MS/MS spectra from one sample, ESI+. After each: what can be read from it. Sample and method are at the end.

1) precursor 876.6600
(133.086, 100)(C6H13O3+) (177.112, 33)(C8H17O4+) (117.091, 14)(C6H13O2+) (97.101, 7)(C7H13+) (131.070, 7)(C6H11O3+) (221.138, 5)(C10H21O5+) (175.096, 5)(C8H15O4+) (111.117, 5)(C8H15+) (313.309, 4)(C20H41O2+)
Which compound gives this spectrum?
Ion C44H94NO15+, likely [M+NH4]+ of C44H90O15; structure open. Class: Organooxygen compounds. Confidence 0.84. RT 564 s.
Ranked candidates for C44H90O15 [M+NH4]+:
  CCCCCCCCCCCCCCCCOCCOCCOCCOCCOCCOCCOCCOCCOCCOCCOCCOCCOCCOCCO, p=0.48
  something else, p=0.52

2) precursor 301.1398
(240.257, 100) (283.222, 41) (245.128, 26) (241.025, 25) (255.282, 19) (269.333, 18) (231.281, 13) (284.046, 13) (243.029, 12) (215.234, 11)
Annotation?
Composition C16H22NaO4+; not identified further. This ion alone may not settle the call. RT 636 s.

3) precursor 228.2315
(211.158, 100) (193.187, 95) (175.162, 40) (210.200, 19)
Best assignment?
Best ion formula, uncertain: C14H30NO+. A better scan would help confirm this. Some main peaks are unassigned, so the spectrum may be mixed. RT 615 s.

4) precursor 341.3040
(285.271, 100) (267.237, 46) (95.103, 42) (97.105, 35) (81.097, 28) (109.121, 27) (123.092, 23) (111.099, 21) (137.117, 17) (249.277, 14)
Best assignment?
Best ion formula, uncertain: C21H41O3+. A better scan would help confirm this. Some main peaks are unassigned, so the spectrum may be mixed. RT 708 s.

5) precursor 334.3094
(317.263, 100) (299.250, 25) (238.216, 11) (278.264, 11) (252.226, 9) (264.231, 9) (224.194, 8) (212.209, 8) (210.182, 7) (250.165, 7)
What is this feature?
Best ion formula, uncertain: C22H40NO+. Some main peaks are unassigned, so the spectrum may be mixed. RT 636 s.

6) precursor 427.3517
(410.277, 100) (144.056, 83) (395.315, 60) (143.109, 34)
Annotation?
Composition C24H47N2O4+; not identified further. A better scan would help confirm this. RT 601 s.

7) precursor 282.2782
(282.279, 100)(precursor) (247.242, 28)(C18H31+ loss of H2O + NH3) (265.252, 24)(C18H33O+ loss of NH3) (97.101, 9)(C7H13+ loss of C11H23NO) (135.117, 8)(C10H15+ loss of C8H21NO) (114.091, 8)(C6H12NO+ loss of C12H24) (149.132, 8)(C11H17+ loss of C7H19NO) (111.117, 7)(C8H15+ loss of C10H21NO) (128.107, 7)(C7H14NO+ loss of C11H22) (95.085, 6)(C7H11+ loss of C11H25NO)
What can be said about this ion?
A weak lead: FA 18:1 amide, C18H35NO, [M+H]+. Confidence 0.53. RT 576 s.

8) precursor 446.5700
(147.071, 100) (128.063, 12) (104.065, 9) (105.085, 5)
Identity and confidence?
Likely siloxane background ion. A better scan would help confirm this. Confidence 0.92. RT 705 s.

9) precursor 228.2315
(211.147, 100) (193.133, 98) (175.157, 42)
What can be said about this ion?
Best ion formula, uncertain: C14H30NO+. Some main peaks are unassigned, so the spectrum may be mixed. RT 582 s.

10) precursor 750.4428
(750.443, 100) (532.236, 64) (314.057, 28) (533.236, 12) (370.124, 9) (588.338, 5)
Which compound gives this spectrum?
Best ion formula, uncertain: C44H61N3NaO6+. A better scan would help confirm this. RT 676 s.

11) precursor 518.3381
(389.188, 100)(C22H30O4P+ loss of C8H19N) (445.249, 79)(C26H38O4P+ loss of C4H11N) (501.313, 40)(C30H46O4P+ loss of NH3) (164.123, 36) (304.315, 32) (360.284, 18) (133.083, 12) (333.122, 9) (217.142, 9) (303.310, 8)
What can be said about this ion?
Best ion formula, uncertain: C30H49NO4P+. This ion alone may not settle the call. Confidence 0.67. RT 685 s.

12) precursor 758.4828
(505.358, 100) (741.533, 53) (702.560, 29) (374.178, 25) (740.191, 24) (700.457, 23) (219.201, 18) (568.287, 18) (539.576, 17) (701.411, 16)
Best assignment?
Best ion formula, uncertain: C44H64N5O6+. This ion alone may not settle the call. RT 645 s.

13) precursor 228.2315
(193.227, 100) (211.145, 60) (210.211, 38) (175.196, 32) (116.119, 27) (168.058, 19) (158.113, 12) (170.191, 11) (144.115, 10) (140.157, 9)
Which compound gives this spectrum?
Best ion formula, uncertain: C14H30NO+. Some main peaks are unassigned, so the spectrum may be mixed. RT 658 s.

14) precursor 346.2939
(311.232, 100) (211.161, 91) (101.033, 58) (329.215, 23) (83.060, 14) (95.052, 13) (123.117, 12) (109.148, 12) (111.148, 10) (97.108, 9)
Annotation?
Best ion formula, uncertain: C19H40NO4+. A better scan would help confirm this. Some main peaks are unassigned, so the spectrum may be mixed. RT 609 s.

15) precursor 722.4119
(722.413, 100)(precursor) (532.278, 46) (213.125, 16)(C13H18NaO+) (191.143, 2)(C13H19O+)
Which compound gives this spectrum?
Tentatively Antioxidant TH-1790, Cc1cc(C(C)(C)C)c(O)c(C)c1Cn1c(=O)n(Cc2c(C)cc(C(C)(C)C)c(O)c2C)c(=O)n(Cc2c(C)cc(C(C)(C)C)c(O)c2C)c1=O (C42H57N3O6, [M+Na]+). Class: Benzene and substituted derivatives. Confidence 0.57. RT 644 s.
Ranked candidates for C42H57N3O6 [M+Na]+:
  Antioxidant TH-1790, Cc1cc(C(C)(C)C)c(O)c(C)c1Cn1c(=O)n(Cc2c(C)cc(C(C)(C)C)c(O)c2C)c(=O)n(Cc2c(C)cc(C(C)(C)C)c(O)c2C)c1=O, p=0.57
  CCc1cc(Cn2c(=O)n(Cc3cc(CC)c(O)c(C(C)(C)C)c3)c(=O)n(Cc3cc(CC)c(O)c(C(C)(C)C)c3)c2=O)cc(C(C)(C)C)c1O, p=0.04
  CC(C)c1cc(Cn2c(=O)n(Cc3cc(C(C)C)c(O)c(C(C)C)c3)c(=O)n(Cc3cc(C(C)C)c(O)c(C(C)C)c3)c2=O)cc(C(C)C)c1O, p=0.04
  something else, p=0.35

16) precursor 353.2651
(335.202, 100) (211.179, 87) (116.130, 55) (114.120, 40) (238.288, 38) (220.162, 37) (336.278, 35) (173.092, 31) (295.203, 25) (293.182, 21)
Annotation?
Best ion formula, uncertain: C19H38NaO4+. This ion alone may not settle the call. RT 580 s.

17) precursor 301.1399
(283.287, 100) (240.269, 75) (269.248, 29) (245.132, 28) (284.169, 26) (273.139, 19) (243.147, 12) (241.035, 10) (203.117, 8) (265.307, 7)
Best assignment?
Composition C16H22NaO4+; not identified further. This ion alone may not settle the call. RT 566 s.

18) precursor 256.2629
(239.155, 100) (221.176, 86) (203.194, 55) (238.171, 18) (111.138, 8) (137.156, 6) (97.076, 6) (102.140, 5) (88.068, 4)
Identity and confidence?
Best ion formula, uncertain: C16H34NO+. Some main peaks are unassigned, so the spectrum may be mixed. RT 698 s.

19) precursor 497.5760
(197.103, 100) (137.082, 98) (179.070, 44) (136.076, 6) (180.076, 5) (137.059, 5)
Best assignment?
By mass alone: 137.082 C6H9N4+, 136.076 C8H10NO+. RT 642 s.

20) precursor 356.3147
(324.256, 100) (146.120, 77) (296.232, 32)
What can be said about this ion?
Best ion formula, uncertain: C21H42NO3+. Some main peaks are unassigned, so the spectrum may be mixed. RT 568 s.

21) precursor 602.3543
(602.356, 100)(precursor) (166.022, 21)(C4H5N3NaO3+) (384.189, 21)(C19H27N3NaO4+) (219.174, 14)(C15H23O+) (241.156, 2)(C15H22NaO+)
What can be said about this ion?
[M+Na]+ of C34H49N3O5, probably Cn1c(=O)n(Cc2cc(C(C)(C)C)c(O)c(C(C)(C)C)c2)c(=O)n(Cc2cc(C(C)(C)C)c(O)c(C(C)(C)C)c2)c1=O. Class: Benzene and substituted derivatives. Confidence 0.77. RT 555 s.
Ranked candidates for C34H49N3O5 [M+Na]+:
  Cn1c(=O)n(Cc2cc(C(C)(C)C)c(O)c(C(C)(C)C)c2)c(=O)n(Cc2cc(C(C)(C)C)c(O)c(C(C)(C)C)c2)c1=O, p=0.77
  something else, p=0.23

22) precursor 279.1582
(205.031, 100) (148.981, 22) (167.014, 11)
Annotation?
Best ion formula, uncertain: C16H23O4+. Some main peaks are unassigned, so the spectrum may be mixed. RT 680 s.

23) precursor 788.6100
(133.086, 100)(C6H13O3+) (177.112, 33)(C8H17O4+) (117.091, 14)(C6H13O2+) (97.101, 8)(C7H13+) (131.070, 6)(C6H11O3+) (221.138, 6)(C10H21O5+) (111.117, 5)(C8H15+) (313.310, 4)(C20H41O2+) (175.096, 4)(C8H15O4+)
Best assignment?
[M+NH4]+ of C40H82O13; a weak lead is CCCCCCCCCCCCCCCCOCCOCCOCCOCCOCCOCCOCCOCCOCCOCCOCCOCCO or something close to it. Class: Organooxygen compounds. Confidence 0.58. RT 578 s.
Ranked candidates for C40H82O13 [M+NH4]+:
  CCCCCCCCCCCCCCCCOCCOCCOCCOCCOCCOCCOCCOCCOCCOCCOCCOCCO, p=0.58
  CCCCCCCCC(CCCCCC)COCCOCCOCCOCCOCCOCCOCCOCCOCCOCCOCCOCCO, p=0.04
  something else, p=0.38

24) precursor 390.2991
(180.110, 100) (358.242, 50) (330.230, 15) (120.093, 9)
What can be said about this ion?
Best ion formula, uncertain: C24H40NO3+. A better scan would help confirm this. Some main peaks are unassigned, so the spectrum may be mixed. RT 550 s.

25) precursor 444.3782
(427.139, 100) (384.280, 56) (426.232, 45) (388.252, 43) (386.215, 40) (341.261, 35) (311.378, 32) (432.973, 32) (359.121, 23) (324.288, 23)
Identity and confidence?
Likely siloxane background ion. A better scan would help confirm this. Confidence 0.93. RT 624 s.

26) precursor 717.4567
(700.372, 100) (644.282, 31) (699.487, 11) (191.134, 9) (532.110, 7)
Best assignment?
Best ion formula, uncertain: C42H61N4O6+. A better scan would help confirm this. Some main peaks are unassigned, so the spectrum may be mixed. RT 640 s.

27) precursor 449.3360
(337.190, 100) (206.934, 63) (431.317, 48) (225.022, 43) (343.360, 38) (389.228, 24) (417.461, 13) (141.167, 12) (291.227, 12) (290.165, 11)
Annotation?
Best ion formula, uncertain: C26H45N2O4+. A better scan would help confirm this. Some main peaks are unassigned, so the spectrum may be mixed. RT 694 s.

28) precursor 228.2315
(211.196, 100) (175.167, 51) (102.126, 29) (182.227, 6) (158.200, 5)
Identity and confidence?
Best ion formula, uncertain: C14H30NO+. A better scan would help confirm this. Some main peaks are unassigned, so the spectrum may be mixed. RT 635 s.

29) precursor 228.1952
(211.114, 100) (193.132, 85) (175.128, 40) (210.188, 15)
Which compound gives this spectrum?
Best ion formula, uncertain: C13H26NO2+. A better scan would help confirm this. Some main peaks are unassigned, so the spectrum may be mixed. RT 624 s.

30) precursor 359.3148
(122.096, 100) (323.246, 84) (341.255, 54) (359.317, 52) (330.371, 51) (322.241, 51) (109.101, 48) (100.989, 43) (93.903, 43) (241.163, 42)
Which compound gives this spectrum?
Composition C21H43O4+; not identified further. A better scan would help confirm this. RT 709 s.

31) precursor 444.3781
(342.275, 100)(C18H36N3O3+ loss of C6H14O) (132.077, 91)(C4H10N3O2+) (234.102, 4)
Which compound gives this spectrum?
Best ion formula, uncertain: C24H50N3O4+. A better scan would help confirm this. Confidence 0.69. RT 583 s.

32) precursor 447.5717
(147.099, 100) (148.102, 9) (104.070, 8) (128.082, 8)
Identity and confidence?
By mass alone: 128.082 C5H10N3O+, 104.070 C4H10NO2+. RT 704 s.

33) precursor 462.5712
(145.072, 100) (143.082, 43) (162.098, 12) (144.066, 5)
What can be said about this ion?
By mass alone: 144.066 C6H10NO3+, 143.082 C6H11N2O2+. RT 585 s.

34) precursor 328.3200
(311.294, 100)(C20H39O2+ loss of NH3) (328.321, 56)(precursor) (310.310, 36)(C20H40NO+ loss of H2O) (95.085, 15)(C7H11+) (109.101, 11)(C8H13+) (312.298, 8) (97.101, 7)(C7H13+) (123.117, 7)(C9H15+) (111.117, 4)(C8H15+) (267.268, 4)(C18H35O+ loss of C2H7NO)
Best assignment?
Likely NAE 18:0, CCCCCCCCCCCCCCCCCC(=O)NCCO or a close isomer (C20H41NO2, [M+H]+). Class: Organonitrogen compounds. Confidence 0.70. RT 648 s.
Ranked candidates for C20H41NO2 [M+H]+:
  NAE 18:0, CCCCCCCCCCCCCCCCCC(=O)NCCO, p=0.70
  something else, p=0.30

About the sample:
Acquired on: LTQ Velos ETD
Method: LC-MS/MS lipidomics, positive mode
Run type: pooled QC
Data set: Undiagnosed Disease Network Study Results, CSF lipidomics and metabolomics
